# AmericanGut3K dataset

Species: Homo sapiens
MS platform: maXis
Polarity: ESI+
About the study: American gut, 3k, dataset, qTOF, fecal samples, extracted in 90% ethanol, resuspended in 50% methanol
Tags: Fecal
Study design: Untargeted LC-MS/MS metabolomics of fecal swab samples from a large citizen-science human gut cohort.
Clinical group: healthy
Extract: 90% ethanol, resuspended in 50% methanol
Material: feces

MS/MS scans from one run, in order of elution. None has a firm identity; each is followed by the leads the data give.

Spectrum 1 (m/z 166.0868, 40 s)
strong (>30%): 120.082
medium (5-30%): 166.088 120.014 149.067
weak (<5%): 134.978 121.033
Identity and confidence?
Ion formula probably C9H12NO2+. This scan alone may not settle the call.

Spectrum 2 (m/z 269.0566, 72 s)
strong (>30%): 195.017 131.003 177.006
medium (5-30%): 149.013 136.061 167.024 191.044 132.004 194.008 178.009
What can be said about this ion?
Likely metal adduct ion. This scan alone may not settle the call.

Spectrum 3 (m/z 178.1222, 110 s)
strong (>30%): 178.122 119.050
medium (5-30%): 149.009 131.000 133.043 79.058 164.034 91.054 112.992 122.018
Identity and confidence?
Composition C11H16NO+; not identified further. This scan alone may not settle the call.

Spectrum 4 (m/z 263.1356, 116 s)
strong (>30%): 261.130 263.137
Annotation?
Ion formula probably C12H20N2NaO3+. Another ion of the same compound would help confirm this.

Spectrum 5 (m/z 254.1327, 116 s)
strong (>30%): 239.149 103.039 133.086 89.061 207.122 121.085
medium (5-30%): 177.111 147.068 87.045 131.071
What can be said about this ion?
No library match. No formula scored well. Fragments with one fitting formula: 121.085 C5H13O3+.

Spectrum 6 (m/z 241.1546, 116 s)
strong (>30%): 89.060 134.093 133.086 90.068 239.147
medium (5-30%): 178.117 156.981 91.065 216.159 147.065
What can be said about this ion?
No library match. Tentative formulas, best first: C12H21N2O3+ (38% of fragment height). Fragments with one fitting formula: 89.060 C4H9O2+. Often a marker: 89.060 (polyethylene glycol unit); isomers are possible.

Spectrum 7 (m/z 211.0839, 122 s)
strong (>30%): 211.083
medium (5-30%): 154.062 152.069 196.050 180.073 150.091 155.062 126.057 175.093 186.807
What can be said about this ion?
Ion formula probably C8H11N4O3+. This scan alone may not settle the call.

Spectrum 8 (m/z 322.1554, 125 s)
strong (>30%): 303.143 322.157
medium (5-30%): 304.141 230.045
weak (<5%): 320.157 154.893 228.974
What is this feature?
Ion formula probably C19H20N3O2+. This scan alone may not settle the call.

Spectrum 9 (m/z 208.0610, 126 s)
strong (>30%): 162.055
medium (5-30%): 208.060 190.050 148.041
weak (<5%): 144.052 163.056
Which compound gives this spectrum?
C10H10NO4+; most likely C10H9NO4 as [M+H]+. No structure assigned. This scan alone may not settle the call.
Peaks: 208.060 = C10H10NO4+ precursor; 190.050 = C10H8NO3+; 162.055 = C9H8NO2+

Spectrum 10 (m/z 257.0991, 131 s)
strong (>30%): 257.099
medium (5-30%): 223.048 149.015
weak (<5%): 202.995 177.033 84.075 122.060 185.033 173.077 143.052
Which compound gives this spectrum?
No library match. No formula scored well. Fragments with one fitting formula: 122.060 C7H8NO+.

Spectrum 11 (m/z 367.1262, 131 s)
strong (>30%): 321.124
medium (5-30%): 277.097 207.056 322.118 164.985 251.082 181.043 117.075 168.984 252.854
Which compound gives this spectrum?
C20H19N2O5+; most likely C20H18N2O5 as [M+H]+. No structure assigned. This scan alone may not settle the call.
Peaks: 321.124 = C19H17N2O3+; 277.097 = C17H13N2O2+; 251.082 = C15H11N2O2+; 207.056 = C13H7N2O+

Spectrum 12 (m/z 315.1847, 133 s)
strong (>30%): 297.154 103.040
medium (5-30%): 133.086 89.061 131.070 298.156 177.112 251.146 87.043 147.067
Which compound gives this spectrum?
Likely magnesium adduct ion: MgC15H31O3S+.

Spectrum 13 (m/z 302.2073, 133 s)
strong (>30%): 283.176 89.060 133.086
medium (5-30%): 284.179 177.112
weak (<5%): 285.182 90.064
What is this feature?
Likely magnesium adduct ion: MgC16H31O2Na+.

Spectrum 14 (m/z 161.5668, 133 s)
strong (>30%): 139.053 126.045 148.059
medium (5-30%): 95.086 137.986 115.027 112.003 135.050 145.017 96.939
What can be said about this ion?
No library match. No formula scored well.

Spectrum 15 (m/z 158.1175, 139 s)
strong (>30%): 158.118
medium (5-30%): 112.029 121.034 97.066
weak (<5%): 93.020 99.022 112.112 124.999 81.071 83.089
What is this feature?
Ion formula probably C8H16NO2+.
